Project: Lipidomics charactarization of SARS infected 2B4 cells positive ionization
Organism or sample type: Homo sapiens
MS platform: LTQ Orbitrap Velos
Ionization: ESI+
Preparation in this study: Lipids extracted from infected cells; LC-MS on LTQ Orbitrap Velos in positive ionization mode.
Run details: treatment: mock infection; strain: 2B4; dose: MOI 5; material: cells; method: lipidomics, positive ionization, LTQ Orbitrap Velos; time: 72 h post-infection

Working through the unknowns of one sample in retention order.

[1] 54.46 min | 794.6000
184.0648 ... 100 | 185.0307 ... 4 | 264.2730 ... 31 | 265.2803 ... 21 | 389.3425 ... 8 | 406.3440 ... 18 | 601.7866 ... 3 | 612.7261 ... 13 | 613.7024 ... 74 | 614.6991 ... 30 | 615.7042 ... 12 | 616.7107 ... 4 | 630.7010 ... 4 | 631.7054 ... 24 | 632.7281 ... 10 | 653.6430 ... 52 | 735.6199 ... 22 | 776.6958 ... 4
Ion formula probably C46H85NO7P+. This scan alone may not settle the call. Some main peaks are unassigned, so the spectrum may be mixed.

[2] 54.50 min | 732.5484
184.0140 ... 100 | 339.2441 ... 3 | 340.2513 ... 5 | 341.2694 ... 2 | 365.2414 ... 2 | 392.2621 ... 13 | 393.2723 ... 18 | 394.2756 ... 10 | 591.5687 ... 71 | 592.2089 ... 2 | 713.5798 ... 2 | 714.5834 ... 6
Tentative formulas, best first: C40H79NO8P+ (88% of fragment height).

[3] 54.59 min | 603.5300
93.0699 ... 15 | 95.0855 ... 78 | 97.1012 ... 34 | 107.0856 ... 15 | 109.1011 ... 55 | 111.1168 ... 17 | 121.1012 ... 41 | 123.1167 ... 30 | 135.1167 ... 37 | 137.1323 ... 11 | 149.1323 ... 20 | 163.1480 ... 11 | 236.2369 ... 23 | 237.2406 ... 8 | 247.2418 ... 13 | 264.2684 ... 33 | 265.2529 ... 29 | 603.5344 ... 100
Ion C39H71O4+, likely [M+H-H2O]+ of C39H72O5; structure open. Class: Glycerolipids. Estimated probability 0.87.
Peak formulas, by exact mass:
- m/z 603.5344 C39H71O4+ (precursor)
- m/z 265.2529 C18H33O+
- m/z 247.2418 C18H31+
- m/z 163.1480 C12H19+
- m/z 149.1323 C11H17+
- m/z 137.1323 C10H17+
- m/z 135.1167 C10H15+
- m/z 123.1167 C9H15+
- m/z 121.1012 C9H13+
- m/z 111.1168 C8H15+
- m/z 109.1011 C8H13+
- m/z 107.0856 C8H11+
- m/z 97.1012 C7H13+
- m/z 95.0855 C7H11+
- m/z 93.0699 C7H9+

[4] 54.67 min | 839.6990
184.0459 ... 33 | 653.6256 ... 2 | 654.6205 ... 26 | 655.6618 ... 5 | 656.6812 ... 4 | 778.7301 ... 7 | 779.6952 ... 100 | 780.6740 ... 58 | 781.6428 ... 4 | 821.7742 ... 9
Ion formula probably C49H96N2O6P+. This scan alone may not settle the call.

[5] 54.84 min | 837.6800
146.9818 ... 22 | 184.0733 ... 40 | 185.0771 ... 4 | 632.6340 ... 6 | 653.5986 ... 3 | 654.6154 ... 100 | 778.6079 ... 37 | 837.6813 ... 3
Likely the lipid SM 42:1;O2 (C47H95N2O6P, [M+Na]+). Estimated probability 0.81.
Peak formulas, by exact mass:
- m/z 837.6813 C47H95N2NaO6P+ (precursor)
- m/z 778.6079 C44H86NNaO6P+ (loss of C3H9N)
- m/z 146.9818 C2H5NaO4P+

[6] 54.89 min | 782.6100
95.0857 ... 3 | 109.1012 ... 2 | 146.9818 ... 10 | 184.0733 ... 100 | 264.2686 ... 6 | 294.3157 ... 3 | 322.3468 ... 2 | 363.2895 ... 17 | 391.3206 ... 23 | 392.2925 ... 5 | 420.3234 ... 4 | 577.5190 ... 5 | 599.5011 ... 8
Ion formula probably C45H85NO7P+. Estimated probability 0.77.
Peak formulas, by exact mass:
- m/z 599.5011 C39H67O4+
- m/z 577.5190 C37H69O4+
- m/z 420.3234 C22H47NO4P+
- m/z 391.3206 C25H43O3+
- m/z 363.2895 C23H39O3+
- m/z 264.2686 C18H34N+
- m/z 184.0733 C5H15NO4P+

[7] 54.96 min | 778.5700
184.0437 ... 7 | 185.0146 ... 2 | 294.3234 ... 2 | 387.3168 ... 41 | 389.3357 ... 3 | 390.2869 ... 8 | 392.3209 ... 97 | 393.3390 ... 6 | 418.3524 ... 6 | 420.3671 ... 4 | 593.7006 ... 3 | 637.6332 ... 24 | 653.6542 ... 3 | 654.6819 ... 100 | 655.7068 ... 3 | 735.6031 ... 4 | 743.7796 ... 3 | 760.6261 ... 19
The ion is C45H81NO7P+. This scan alone may not settle the call. Some main peaks are unassigned, so the spectrum may be mixed.

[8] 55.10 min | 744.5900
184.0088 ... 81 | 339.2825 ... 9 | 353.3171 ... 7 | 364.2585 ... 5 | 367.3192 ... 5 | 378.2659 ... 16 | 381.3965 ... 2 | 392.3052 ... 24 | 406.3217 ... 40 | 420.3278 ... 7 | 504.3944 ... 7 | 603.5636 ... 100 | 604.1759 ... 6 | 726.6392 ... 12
Ion formula probably C42H83NO7P+.
Peak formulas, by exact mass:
- m/z 367.3192 C23H43O3+

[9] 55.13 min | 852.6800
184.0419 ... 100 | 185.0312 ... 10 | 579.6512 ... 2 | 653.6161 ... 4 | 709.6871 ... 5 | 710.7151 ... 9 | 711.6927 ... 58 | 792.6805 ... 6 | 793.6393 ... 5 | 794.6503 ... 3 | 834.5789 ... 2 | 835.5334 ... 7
Ion formula probably C50H95NO7P+. This scan alone may not settle the call.

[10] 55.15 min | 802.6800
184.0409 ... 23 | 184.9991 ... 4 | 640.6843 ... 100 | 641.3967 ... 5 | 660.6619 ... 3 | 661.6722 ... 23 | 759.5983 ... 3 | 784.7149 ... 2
Ion formula probably C46H92NO9+. This scan alone may not settle the call.

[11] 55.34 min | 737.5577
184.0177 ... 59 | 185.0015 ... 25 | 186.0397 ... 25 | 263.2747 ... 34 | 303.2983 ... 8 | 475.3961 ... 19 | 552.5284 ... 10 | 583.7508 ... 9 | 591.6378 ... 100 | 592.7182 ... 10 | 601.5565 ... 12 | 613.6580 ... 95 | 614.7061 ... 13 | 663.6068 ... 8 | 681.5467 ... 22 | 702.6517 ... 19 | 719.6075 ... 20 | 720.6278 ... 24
Ion formula probably C42H78N2O6P+. This scan alone may not settle the call. Some main peaks are unassigned, so the spectrum may be mixed.

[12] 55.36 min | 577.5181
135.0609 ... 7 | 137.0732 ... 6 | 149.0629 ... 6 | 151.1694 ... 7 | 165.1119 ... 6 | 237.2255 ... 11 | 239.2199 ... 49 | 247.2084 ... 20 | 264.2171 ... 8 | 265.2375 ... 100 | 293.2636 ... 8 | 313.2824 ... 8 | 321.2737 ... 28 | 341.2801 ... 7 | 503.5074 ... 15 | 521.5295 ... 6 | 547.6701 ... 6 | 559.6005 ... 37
The ion is C37H69O4+. This scan alone may not settle the call. Some main peaks are unassigned, so the spectrum may be mixed.

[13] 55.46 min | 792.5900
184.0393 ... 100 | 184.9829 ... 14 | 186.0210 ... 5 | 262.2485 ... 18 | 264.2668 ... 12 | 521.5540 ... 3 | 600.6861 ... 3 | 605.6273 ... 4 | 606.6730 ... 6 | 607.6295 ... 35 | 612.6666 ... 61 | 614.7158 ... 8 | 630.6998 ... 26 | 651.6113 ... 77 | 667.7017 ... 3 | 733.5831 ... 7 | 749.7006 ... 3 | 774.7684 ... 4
A weak lead: PC O-38:6, C46H82NO7P, [M+H]+.

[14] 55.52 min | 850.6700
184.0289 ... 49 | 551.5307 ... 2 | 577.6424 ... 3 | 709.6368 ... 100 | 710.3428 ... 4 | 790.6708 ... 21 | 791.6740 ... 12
Ion formula probably C50H93NO7P+. This scan alone may not settle the call. Estimated probability 0.65.
Peak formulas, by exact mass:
- m/z 184.0289 C8H9O3P+•

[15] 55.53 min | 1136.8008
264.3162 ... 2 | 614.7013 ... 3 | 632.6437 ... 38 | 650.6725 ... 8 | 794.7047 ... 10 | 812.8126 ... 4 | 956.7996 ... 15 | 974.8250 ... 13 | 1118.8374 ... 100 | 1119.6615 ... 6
Ion formula probably C60H114NO18+. This scan alone may not settle the call. Some main peaks are unassigned, so the spectrum may be mixed.

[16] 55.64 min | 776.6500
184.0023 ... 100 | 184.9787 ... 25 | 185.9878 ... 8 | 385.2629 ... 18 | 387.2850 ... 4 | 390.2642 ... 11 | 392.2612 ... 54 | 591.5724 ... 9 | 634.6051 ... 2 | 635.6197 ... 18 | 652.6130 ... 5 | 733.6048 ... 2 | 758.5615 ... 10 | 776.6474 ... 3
Ion formula probably C44H91NO7P+. This scan alone may not settle the call.

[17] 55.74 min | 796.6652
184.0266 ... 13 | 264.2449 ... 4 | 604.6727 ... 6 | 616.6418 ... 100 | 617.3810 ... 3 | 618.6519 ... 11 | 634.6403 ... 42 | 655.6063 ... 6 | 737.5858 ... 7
A weak lead: HexCer 41:2;O2, C47H89NO8, [M+H]+. This scan alone may not settle the call. Estimated probability 0.67.
Peak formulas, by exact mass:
- m/z 634.6403 C46H82+•
- m/z 618.6519 C42H84NO+
- m/z 616.6418 C42H82NO+
- m/z 604.6727 C42H86N+

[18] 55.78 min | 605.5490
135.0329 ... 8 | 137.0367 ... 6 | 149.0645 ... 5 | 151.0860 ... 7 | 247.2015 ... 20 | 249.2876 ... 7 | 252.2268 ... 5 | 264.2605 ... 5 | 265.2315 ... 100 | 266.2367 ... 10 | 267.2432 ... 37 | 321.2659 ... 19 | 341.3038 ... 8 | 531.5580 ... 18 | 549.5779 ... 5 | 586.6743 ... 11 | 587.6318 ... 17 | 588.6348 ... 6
The ion is C39H73O4+. This scan alone may not settle the call.

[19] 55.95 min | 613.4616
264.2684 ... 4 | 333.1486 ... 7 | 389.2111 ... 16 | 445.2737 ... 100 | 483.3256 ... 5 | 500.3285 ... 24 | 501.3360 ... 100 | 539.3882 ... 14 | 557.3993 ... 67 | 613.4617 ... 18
Neutral losses: C4H8 to 557.3993. Tentative formulas, best first: C42H61O3+ (96% of fragment height). Top candidate: [M+H]+ of C42H60O3. Under C42H61O3+: main product ions: 557.3993 C38H53O3+, 539.3882 C38H51O2+, 501.3360 C34H45O3+, 483.3256 C34H43O2+, 445.2737 C30H37O3+, 389.2111 C26H29O3+, 333.1486 C22H21O3+.

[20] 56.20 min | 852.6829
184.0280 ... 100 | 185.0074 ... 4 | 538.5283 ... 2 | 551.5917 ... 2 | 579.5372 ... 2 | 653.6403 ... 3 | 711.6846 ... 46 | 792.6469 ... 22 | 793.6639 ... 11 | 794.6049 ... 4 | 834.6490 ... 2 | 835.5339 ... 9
Ion formula probably C50H95NO7P+. This scan alone may not settle the call. Estimated probability 0.67.
Peak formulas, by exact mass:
- m/z 794.6049 C46H85NO7P+ (loss of C4H10)
- m/z 184.0280 C8H9O3P+•

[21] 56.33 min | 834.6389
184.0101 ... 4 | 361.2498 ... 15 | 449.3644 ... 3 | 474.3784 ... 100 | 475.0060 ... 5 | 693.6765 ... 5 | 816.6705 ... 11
The ion is C49H89NO7P+. This scan alone may not settle the call.

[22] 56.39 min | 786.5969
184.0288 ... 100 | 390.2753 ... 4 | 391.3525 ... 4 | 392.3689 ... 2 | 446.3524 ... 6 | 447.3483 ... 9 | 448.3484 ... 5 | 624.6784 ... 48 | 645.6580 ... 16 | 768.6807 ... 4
Ion formula probably C44H85NO8P+. This scan alone may not settle the call. Estimated probability 0.64.
Peak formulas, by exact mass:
- m/z 447.3483 C28H47O4+
- m/z 184.0288 C8H9O3P+•

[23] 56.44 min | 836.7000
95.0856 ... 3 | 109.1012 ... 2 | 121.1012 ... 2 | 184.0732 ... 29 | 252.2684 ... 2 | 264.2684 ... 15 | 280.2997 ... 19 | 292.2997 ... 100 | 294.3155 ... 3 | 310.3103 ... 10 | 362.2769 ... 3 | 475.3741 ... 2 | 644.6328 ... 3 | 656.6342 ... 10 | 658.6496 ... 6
A weak lead: HexCer 44:3;O2, C50H93NO8, [M+H]+. Estimated probability 0.64.
Peak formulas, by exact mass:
- m/z 658.6496 C44H84NO2+
- m/z 656.6342 C44H82NO2+
- m/z 310.3103 C20H40NO+
- m/z 292.2997 C20H38N+
- m/z 280.2997 C19H38N+
- m/z 264.2684 C18H34N+
- m/z 184.0732 C9H12O4+•

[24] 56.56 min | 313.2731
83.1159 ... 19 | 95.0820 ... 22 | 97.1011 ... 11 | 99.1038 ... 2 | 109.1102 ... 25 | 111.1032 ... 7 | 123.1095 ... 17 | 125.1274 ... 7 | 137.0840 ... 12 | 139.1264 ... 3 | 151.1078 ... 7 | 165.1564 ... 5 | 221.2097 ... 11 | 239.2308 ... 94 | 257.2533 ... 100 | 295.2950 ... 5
Ion formula probably C19H37O3+. Some main peaks are unassigned, so the spectrum may be mixed.

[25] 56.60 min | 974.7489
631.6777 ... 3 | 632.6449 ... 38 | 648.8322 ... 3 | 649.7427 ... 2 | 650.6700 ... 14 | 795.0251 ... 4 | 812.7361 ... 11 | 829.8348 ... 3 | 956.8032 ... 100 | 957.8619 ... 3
Ion formula probably C54H104NO13+. This scan alone may not settle the call. Some main peaks are unassigned, so the spectrum may be mixed.
